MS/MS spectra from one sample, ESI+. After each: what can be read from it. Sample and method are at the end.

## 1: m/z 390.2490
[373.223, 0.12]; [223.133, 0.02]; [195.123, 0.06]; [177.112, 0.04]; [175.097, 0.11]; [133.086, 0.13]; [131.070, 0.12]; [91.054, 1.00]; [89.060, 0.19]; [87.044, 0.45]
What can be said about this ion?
[M+NH4]+ of C19H32O7, probably OCCOCCOCCOCCOCCOCCOCc1ccccc1. Confidence 0.74. Eluted at 6.5 min.
Candidates for C19H32O7 [M+NH4]+, with the chance of each: OCCOCCOCCOCCOCCOCCOCc1ccccc1 74%; something else 26%
Annotated peaks: m/z 87.044 C4H7O2+; m/z 89.060 C4H9O2+ (piece *CCOCCO); m/z 91.054 C7H7+ benzyl/tropylium; m/z 131.070 C6H11O3+; m/z 133.086 C6H13O3+ (piece *CCOCCOCCO); m/z 175.097 C8H15O4+; m/z 195.123 C8H19O5+ (piece *OCCOCCOCCOCCO); m/z 373.223 C19H33O7+ loss of NH3

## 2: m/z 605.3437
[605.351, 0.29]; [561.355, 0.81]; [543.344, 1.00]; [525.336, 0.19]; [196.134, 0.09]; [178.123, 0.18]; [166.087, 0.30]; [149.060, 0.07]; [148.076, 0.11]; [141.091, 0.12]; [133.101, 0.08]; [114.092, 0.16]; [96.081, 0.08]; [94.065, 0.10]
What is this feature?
Best ion formula, uncertain: C32H49N2O9+. Confidence 0.79. Eluted at 6.2 min.
Annotated peaks: m/z 94.065 C6H8N+; m/z 96.081 C6H10N+; m/z 114.092 C6H12NO+; m/z 133.101 C10H13+; m/z 141.091 C8H13O2+; m/z 148.076 C9H10NO+; m/z 149.060 C9H9O2+; m/z 166.087 C9H12NO2+; m/z 178.123 C11H16NO+; m/z 196.134 C11H18NO2+; m/z 543.344 C31H47N2O6+ loss of CH2O3; m/z 561.355 C31H49N2O7+ loss of CO2; m/z 605.351 precursor

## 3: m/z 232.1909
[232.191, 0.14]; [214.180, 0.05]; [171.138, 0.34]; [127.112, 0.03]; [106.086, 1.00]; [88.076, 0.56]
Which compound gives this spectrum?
[M+H]+ of C12H25NO3, probably N,N-bis(2-hydroxyethyl)octanamide, CCCCCCCC(=O)N(CCO)CCO. Confidence 0.78. Eluted at 6.5 min.
Candidates for C12H25NO3 [M+H]+, with the chance of each: N,N-bis(2-hydroxyethyl)octanamide, CCCCCCCC(=O)N(CCO)CCO 78%; something else 22%
Annotated peaks: m/z 88.076 C4H10NO+ loss of C8H16O2; m/z 106.086 C4H12NO2+ (piece *N(CCO)CCO); m/z 171.138 C10H19O2+ loss of C2H7NO; m/z 214.180 C12H24NO2+ loss of H2O; m/z 232.191 precursor

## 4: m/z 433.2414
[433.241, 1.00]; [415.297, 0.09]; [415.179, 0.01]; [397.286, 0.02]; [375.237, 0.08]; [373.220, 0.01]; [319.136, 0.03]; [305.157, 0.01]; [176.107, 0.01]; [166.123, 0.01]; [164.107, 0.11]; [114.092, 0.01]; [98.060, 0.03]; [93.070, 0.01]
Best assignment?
Ion formula C19H38NaO9+; adduct and structure open. This scan alone may not settle the call. Eluted at 6.1 min.

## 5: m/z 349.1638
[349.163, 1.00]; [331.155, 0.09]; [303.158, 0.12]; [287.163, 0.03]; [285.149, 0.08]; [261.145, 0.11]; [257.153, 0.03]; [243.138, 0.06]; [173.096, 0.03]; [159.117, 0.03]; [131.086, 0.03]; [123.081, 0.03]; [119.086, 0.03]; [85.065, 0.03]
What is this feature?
Likely formula C19H24O6 ([M+H]+, ion C19H25O6+). Confidence 0.79. Eluted at 6.1 min.
Candidates for C19H24O6 [M+H]+, with the chance of each: Eurycomalactone, CC1=CC(=O)C(O)C2(C)C1CC(=O)C1(C)C3C(=O)OC(C3C)C(O)C12 21%; something else 79%
Annotated peaks: m/z 85.065 C5H9O+; m/z 119.086 C9H11+; m/z 123.081 C8H11O+; m/z 131.086 C10H11+; m/z 159.117 C12H15+ loss of C7H10O6; m/z 173.096 C12H13O+ loss of C7H12O5; m/z 243.138 C16H19O2+ loss of C3H6O4; m/z 257.153 C17H21O2+ loss of C2H4O4; m/z 285.149 C18H21O3+ loss of CH2O2 + H2O; m/z 287.163 C18H23O3+ loss of CH2O3; m/z 331.155 C19H23O5+ loss of H2O; m/z 349.163 precursor

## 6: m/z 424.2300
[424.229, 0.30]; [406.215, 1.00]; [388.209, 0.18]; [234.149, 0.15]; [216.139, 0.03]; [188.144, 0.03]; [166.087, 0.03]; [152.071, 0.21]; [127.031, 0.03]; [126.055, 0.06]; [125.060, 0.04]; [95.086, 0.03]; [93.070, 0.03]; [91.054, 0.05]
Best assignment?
Neutral losses: 2 H2O to 388.209. Low-mass fragments fit 152.071 C8H10NO2+, 126.055 C6H8NO2+, 91.054 C7H7+. Formula: undetermined. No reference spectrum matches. Eluted at 6.2 min.

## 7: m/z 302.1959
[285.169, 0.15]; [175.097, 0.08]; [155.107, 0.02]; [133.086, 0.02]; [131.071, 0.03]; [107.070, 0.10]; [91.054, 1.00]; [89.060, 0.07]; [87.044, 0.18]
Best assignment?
[M+NH4]+ of C15H24O5, probably 2-[2-[2-(2-phenylmethoxyethoxy)ethoxy]ethoxy]ethanol, OCCOCCOCCOCCOCc1ccccc1. Confidence 0.74. Eluted at 6.1 min.
Candidates for C15H24O5 [M+NH4]+, with the chance of each: 2-[2-[2-(2-phenylmethoxyethoxy)ethoxy]ethoxy]ethanol, OCCOCCOCCOCCOCc1ccccc1 74%; something else 26%
Annotated peaks: m/z 87.044 C4H7O2+; m/z 89.060 C4H9O2+ (piece *CCOCCO); m/z 91.054 C7H7+ benzyl/tropylium; m/z 107.070 C4H11O3+ (piece *OCCOCCO); m/z 175.097 C8H15O4+ loss of C7H13NO; m/z 285.169 C15H25O5+ loss of NH3

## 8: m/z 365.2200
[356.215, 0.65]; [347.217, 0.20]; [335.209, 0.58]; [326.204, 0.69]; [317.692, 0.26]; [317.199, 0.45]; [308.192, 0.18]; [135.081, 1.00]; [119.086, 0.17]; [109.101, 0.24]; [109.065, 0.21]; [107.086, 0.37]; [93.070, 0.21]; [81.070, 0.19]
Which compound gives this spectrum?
Neutral losses: CH2O to 335.209. Low-mass fragments fit 135.081 C9H11O+, 119.086 C9H11+, 109.101 C8H13+, 107.086 C8H11+, 93.070 C7H9+, 81.070 C6H9+. Formula: undetermined. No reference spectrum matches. Eluted at 6.2 min.

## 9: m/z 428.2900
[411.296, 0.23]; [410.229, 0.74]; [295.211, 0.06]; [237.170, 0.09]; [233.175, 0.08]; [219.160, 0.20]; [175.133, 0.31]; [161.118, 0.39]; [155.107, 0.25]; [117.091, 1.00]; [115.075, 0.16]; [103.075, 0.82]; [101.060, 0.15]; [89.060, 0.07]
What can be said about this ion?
Low-mass fragments fit 161.118 C8H17O3+, 155.107 C9H15O2+, 117.091 C6H13O2+, 115.075 C6H11O2+, 103.075 C5H11O2+, 101.060 C5H9O2+, 89.060 C4H9O2+. Formula: undetermined. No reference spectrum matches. Eluted at 6.3 min.

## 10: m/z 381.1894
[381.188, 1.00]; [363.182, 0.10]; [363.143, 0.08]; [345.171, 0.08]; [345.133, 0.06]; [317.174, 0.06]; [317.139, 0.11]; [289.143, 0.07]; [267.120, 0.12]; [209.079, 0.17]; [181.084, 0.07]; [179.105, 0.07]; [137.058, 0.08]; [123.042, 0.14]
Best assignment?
Neutral losses: CH2O2 + H2O to 317.174. Tentative formulas, best first: C18H30NaO7+, score 0.35. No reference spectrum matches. Eluted at 6.0 min.

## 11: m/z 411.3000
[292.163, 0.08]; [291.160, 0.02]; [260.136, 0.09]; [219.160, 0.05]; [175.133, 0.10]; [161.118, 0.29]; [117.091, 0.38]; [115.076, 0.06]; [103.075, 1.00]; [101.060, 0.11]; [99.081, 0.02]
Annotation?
Low-mass fragments fit 161.118 C8H17O3+, 117.091 C6H13O2+, 115.076 C6H11O2+, 103.075 C5H11O2+, 101.060 C5H9O2+. Formula: undetermined. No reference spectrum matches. Eluted at 6.4 min.

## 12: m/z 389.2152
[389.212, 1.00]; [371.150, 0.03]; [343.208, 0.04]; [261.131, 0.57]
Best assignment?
Best ion formula, uncertain: C17H34NaO8+. This ion alone may not settle the call. Confidence 0.70. Eluted at 6.1 min.
Annotated peaks: m/z 261.131 C10H22NaO6+ loss of C7H12O2; m/z 343.208 C16H32NaO6+ loss of CH2O2; m/z 389.212 precursor

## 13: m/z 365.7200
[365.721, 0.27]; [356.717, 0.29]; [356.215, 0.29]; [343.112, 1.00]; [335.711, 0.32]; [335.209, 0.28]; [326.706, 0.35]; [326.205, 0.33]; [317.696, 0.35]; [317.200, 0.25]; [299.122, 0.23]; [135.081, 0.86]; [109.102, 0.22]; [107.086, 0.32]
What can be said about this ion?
Low-mass fragments fit 135.081 C9H11O+, 109.102 C8H13+, 107.086 C8H11+. Formula: undetermined. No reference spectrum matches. Eluted at 6.3 min.

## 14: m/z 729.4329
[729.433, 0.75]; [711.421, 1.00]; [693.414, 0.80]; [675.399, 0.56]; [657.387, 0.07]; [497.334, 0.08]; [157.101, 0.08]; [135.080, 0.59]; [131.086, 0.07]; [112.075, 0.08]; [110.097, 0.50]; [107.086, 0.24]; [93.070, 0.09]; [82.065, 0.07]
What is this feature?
Likely formula C40H60N2O10 ([M+H]+, ion C40H61N2O10+). Confidence 0.75. Eluted at 6.2 min.
Annotated peaks: m/z 82.065 C5H8N+; m/z 93.070 C7H9+; m/z 107.086 C8H11+; m/z 110.097 C7H12N+; m/z 112.075 C6H10NO+; m/z 131.086 C10H11+; m/z 135.080 C9H11O+; m/z 157.101 C12H13+; m/z 497.334 C24H49O10+; m/z 693.414 C40H57N2O8+ loss of 2 H2O; m/z 711.421 C40H59N2O9+ loss of H2O; m/z 729.433 precursor

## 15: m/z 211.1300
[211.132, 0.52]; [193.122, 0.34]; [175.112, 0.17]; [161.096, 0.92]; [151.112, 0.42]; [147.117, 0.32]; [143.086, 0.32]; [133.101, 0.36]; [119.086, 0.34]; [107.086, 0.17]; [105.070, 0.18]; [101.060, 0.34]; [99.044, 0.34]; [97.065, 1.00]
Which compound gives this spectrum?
Best ion formula, uncertain: C10H20NaO3+. This spectrum alone may not be enough to confirm it. Confidence 0.72. Eluted at 6.3 min.
Annotated peaks: m/z 97.065 C6H9O+ loss of C4H11NaO2; m/z 99.044 C5H7O2+ loss of C5H13NaO; m/z 101.060 C5H9O2+ loss of C5H11NaO; m/z 105.070 C8H9+ loss of C2H11NaO3; m/z 107.086 C8H11+ loss of C2H9NaO3; m/z 119.086 C9H11+ loss of CH9NaO3; m/z 133.101 C10H13+ loss of H7NaO3; m/z 151.112 C10H15O+ loss of H5NaO2; m/z 211.132 precursor

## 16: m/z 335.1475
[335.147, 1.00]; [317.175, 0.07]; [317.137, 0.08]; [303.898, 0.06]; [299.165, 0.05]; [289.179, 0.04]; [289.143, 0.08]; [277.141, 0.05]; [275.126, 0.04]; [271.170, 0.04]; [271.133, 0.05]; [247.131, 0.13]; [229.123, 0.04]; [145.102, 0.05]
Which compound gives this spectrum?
Likely formula C16H24O6 ([M+Na]+, ion C16H24NaO6+). Confidence 0.89. Eluted at 6.2 min.
Annotated peaks: m/z 145.102 C11H13+ loss of C5H11NaO6; m/z 229.123 C15H17O2+ loss of CH7NaO4; m/z 247.131 C13H20NaO3+ loss of C3H4O3; m/z 275.126 C14H20NaO4+ loss of C2H4O2; m/z 277.141 C14H22NaO4+ loss of C2H2O2; m/z 289.143 C15H22NaO4+ loss of CH2O2; m/z 317.137 C16H22NaO5+ loss of H2O; m/z 335.147 precursor

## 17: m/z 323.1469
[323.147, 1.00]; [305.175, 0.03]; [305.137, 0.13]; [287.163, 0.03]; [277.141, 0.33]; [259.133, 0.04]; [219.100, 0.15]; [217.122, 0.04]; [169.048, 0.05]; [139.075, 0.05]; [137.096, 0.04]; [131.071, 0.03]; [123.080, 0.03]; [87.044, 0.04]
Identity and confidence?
Best ion formula, uncertain: C15H24NaO6+. This scan alone may not settle the call. Confidence 0.80. Eluted at 6.0 min.
Annotated peaks: m/z 87.044 C4H7O2+; m/z 123.080 C8H11O+; m/z 131.071 C6H11O3+ loss of C9H13NaO3; m/z 137.096 C9H13O+ loss of C6H11NaO5; m/z 139.075 C8H11O2+ loss of C7H13NaO4; m/z 169.048 C6H10NaO4+ loss of C9H14O2; m/z 217.122 C14H17O2+ loss of CH7NaO4; m/z 219.100 C11H16NaO3+ loss of C4H8O3; m/z 277.141 C14H22NaO4+ loss of CH2O2; m/z 305.137 C15H22NaO5+ loss of H2O; m/z 323.147 precursor

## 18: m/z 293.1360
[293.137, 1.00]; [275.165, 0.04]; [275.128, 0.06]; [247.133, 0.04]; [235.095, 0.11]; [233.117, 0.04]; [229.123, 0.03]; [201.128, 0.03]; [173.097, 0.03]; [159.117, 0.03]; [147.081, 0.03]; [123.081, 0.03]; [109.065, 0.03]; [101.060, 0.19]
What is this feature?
Best ion formula, uncertain: C14H22NaO5+. Confidence 0.69. Eluted at 6.0 min.
Annotated peaks: m/z 101.060 C5H9O2+ loss of C9H13NaO3; m/z 109.065 C7H9O+ loss of C7H13NaO4; m/z 123.081 C8H11O+ loss of C6H11NaO4; m/z 147.081 C10H11O+ loss of C4H11NaO4; m/z 159.117 C12H15+ loss of C2H7NaO5; m/z 173.097 C12H13O+ loss of C2H9NaO4; m/z 201.128 C14H17O+ loss of H5NaO4; m/z 233.117 C14H17O3+ loss of H5NaO2; m/z 235.095 C11H16NaO4+ loss of C3H6O; m/z 293.137 precursor

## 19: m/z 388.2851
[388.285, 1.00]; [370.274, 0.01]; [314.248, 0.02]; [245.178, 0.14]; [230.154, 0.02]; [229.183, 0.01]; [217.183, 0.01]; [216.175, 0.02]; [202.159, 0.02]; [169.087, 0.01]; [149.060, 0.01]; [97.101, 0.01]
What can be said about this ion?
Best ion formula, uncertain: C24H38NO3+. This scan alone may not settle the call. Confidence 0.76. Eluted at 6.4 min.
Annotated peaks: m/z 97.101 C7H13+; m/z 149.060 C9H9O2+; m/z 169.087 C9H13O3+; m/z 202.159 C14H20N+ loss of C10H18O3; m/z 216.175 C15H22N+ loss of C9H16O3; m/z 230.154 C15H20NO+ loss of C9H18O2; m/z 245.178 C16H23NO+•; m/z 314.248 C21H32NO+ loss of C3H6O2; m/z 370.274 C24H36NO2+ loss of H2O; m/z 388.285 precursor

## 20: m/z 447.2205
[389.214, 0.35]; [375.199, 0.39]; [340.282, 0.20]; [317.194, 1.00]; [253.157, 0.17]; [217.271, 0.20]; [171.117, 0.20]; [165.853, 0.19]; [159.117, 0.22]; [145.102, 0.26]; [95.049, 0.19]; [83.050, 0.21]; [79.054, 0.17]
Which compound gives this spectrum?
Best ion formula, uncertain: C19H36NaO10+. This ion alone may not settle the call. Confidence 0.69. Eluted at 6.2 min.
Annotated peaks: m/z 79.054 C6H7+; m/z 83.050 C5H7O+; m/z 95.049 C6H7O+; m/z 145.102 C11H13+; m/z 159.117 C12H15+; m/z 171.117 C13H15+; m/z 317.194 C14H30NaO6+ loss of C5H6O4; m/z 375.199 C16H32NaO8+ loss of C3H4O2; m/z 389.214 C17H34NaO8+ loss of C2H2O2

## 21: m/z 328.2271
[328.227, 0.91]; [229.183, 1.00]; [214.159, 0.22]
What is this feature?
Best ion formula, uncertain: C21H30NO2+. Confidence 0.80. Eluted at 6.0 min.
Annotated peaks: m/z 214.159 C15H20N+ loss of C6H10O2; m/z 229.183 C16H23N+•; m/z 328.227 precursor

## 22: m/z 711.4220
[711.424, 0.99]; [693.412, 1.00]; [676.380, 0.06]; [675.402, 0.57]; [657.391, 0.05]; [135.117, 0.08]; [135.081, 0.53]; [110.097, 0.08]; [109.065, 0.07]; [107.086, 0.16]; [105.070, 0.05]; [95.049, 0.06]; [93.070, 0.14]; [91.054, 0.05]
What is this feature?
Best ion formula, uncertain: C40H59N2O9+. This ion alone may not settle the call. Confidence 0.66. Eluted at 6.0 min.
Annotated peaks: m/z 91.054 C7H7+; m/z 93.070 C7H9+; m/z 95.049 C6H7O+; m/z 105.070 C8H9+; m/z 107.086 C8H11+; m/z 109.065 C7H9O+; m/z 110.097 C7H12N+; m/z 135.081 C9H11O+; m/z 135.117 C10H15+; m/z 657.391 C40H53N2O6+ loss of 3 H2O; m/z 675.402 C40H55N2O7+ loss of 2 H2O; m/z 693.412 C40H57N2O8+ loss of H2O; m/z 711.424 precursor

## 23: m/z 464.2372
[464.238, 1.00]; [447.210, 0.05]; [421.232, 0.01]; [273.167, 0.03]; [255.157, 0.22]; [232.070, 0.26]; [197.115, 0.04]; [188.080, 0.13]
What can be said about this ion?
Best ion formula, uncertain: C21H35N3NaO7+. Class: Benzene and substituted derivatives. Confidence 0.85. Eluted at 6.4 min.
Annotated peaks: m/z 188.080 C8H11N3NaO+; m/z 197.115 C9H18NaO3+; m/z 232.070 C9H11N3NaO3+; m/z 255.157 C12H24NaO4+; m/z 273.167 C12H26NaO5+ loss of C9H9N3O2; m/z 421.232 C20H34N2NaO6+ loss of HNCO; m/z 447.210 C21H32N2NaO7+ loss of NH3; m/z 464.238 precursor

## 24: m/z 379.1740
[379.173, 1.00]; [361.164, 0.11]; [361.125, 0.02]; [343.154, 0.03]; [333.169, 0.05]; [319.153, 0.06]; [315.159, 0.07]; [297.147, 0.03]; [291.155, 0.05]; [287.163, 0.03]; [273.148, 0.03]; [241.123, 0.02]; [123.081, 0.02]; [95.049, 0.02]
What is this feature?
Neutral losses: H2O to 361.164, CH2O2 to 333.169, C2H4O2 to 319.153, CH2O2 + H2O to 315.159. Low-mass fragments fit 123.081 C8H11O+, 95.049 C6H7O+. Formula: undetermined. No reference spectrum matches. Eluted at 6.0 min.

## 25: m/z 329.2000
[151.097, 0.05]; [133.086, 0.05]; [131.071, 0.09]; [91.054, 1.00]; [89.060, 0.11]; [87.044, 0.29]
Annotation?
Low-mass fragments fit 151.097 C6H15O4+, 91.054 C7H7+, 89.060 C4H9O2+, 87.044 C4H7O2+. Commonly read as 91.054 (benzyl or tropylium), though other structures fit. Formula: undetermined. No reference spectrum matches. Eluted at 6.4 min.

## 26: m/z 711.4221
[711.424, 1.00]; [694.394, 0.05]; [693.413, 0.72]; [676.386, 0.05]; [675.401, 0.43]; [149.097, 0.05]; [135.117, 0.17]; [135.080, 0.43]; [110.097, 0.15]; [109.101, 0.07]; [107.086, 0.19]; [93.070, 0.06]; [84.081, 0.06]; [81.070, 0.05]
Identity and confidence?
Best ion formula, uncertain: C40H59N2O9+. Confidence 0.58. Eluted at 6.5 min.
Annotated peaks: m/z 81.070 C6H9+; m/z 84.081 C5H10N+; m/z 93.070 C7H9+; m/z 107.086 C8H11+; m/z 109.101 C8H13+; m/z 110.097 C7H12N+; m/z 135.080 C9H11O+; m/z 135.117 C10H15+; m/z 149.097 C10H13O+; m/z 675.401 C40H55N2O7+ loss of 2 H2O; m/z 676.386 C40H54NO8+ loss of H2O + NH3; m/z 693.413 C40H57N2O8+ loss of H2O; m/z 694.394 C40H56NO9+ loss of NH3; m/z 711.424 precursor

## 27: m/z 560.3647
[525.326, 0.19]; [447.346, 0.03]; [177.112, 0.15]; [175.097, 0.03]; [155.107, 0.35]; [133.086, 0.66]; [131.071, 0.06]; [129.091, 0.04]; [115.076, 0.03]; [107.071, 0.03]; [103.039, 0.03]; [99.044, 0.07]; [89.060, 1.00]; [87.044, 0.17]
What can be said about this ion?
Likely formula C25H50O12 ([M+NH4]+, ion C25H54NO12+). Confidence 0.87. Eluted at 6.4 min.
Annotated peaks: m/z 87.044 C4H7O2+; m/z 89.060 C4H9O2+; m/z 99.044 C5H7O2+; m/z 129.091 C7H13O2+; m/z 131.071 C6H11O3+; m/z 133.086 C6H13O3+; m/z 155.107 C9H15O2+; m/z 177.112 C8H17O4+; m/z 525.326 C25H49O11+ loss of H2O + NH3

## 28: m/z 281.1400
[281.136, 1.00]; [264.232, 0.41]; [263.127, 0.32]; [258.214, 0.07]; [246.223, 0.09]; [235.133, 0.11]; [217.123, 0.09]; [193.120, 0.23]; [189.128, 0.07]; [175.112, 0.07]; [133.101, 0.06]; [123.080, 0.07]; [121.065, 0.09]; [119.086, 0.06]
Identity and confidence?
Neutral losses: CH2O2 + H2O to 217.123. Low-mass fragments fit 133.101 C10H13+, 123.080 C8H11O+, 121.065 C8H9O+, 119.086 C9H11+. Formula: undetermined. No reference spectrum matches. Eluted at 6.1 min.

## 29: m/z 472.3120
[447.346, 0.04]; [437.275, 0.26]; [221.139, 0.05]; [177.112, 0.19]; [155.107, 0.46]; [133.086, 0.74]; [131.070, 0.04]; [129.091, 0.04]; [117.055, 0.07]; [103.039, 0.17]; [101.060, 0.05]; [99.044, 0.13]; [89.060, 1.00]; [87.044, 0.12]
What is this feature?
Likely formula C21H42O10 ([M+NH4]+, ion C21H46NO10+). Confidence 0.87. Eluted at 6.2 min.
Annotated peaks: m/z 87.044 C4H7O2+; m/z 89.060 C4H9O2+; m/z 99.044 C5H7O2+; m/z 101.060 C5H9O2+; m/z 103.039 C4H7O3+; m/z 117.055 C5H9O3+; m/z 133.086 C6H13O3+; m/z 155.107 C9H15O2+; m/z 177.112 C8H17O4+; m/z 221.139 C10H21O5+; m/z 437.275 C21H41O9+ loss of H2O + NH3

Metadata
Organism: Pseudo-nitzschia subpacifica
Instrument: Q-Exactive
Study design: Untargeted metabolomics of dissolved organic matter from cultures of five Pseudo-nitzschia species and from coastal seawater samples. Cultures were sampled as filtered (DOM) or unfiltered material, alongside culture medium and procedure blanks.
This injection: extract: filtered (DOM); material: culture dissolved organic matter
Project: Pseudonitzschia Metabolomes
Repository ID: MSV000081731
